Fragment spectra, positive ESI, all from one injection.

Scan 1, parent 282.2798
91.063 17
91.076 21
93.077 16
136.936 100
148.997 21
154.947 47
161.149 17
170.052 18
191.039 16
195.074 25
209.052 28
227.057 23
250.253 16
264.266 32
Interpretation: Precursor loses CH4O to 250.253. Retention 390 s.

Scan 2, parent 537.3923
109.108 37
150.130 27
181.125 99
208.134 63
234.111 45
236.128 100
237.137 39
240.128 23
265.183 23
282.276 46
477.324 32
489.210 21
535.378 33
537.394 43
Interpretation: No confident match or formula. Retention 585 s.

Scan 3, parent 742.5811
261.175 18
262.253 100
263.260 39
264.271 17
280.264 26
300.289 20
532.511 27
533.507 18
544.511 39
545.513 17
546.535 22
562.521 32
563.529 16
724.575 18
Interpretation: Likely formula C42H79NO9 ([M+H]+, ion C42H80NO9+). Likely class: Sphingolipids. (p = 0.98). Retention 653 s.

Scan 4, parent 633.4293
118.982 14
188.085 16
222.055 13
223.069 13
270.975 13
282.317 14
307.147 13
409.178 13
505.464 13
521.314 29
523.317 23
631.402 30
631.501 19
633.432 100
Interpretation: Best ion formula, uncertain: C35H62NaO8+. A better scan would help confirm this. Much of the strong signal is not assigned to this ion. Retention 659 s.

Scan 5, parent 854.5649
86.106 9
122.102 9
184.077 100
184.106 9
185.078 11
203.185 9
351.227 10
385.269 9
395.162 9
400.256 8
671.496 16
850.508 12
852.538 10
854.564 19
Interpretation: A weak lead: PC 42:10, C50H80NO8P, [M+H]+. (p = 0.58). Retention 789 s.

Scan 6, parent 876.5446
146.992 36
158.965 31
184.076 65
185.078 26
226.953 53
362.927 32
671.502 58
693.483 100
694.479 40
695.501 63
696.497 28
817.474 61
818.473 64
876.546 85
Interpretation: A weak lead: PC 42:10, C50H80NO8P, [M+Na]+. Another ion of the same compound would help confirm this. (p = 0.52). Retention 792 s.

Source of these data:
Sample origin: Mus musculus
Mass spectrometer: maXis
Genotype: specific pathogen free
Health: healthy
Method: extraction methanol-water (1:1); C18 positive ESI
Sex: female
Extract: methanol-water (1:1)
Study: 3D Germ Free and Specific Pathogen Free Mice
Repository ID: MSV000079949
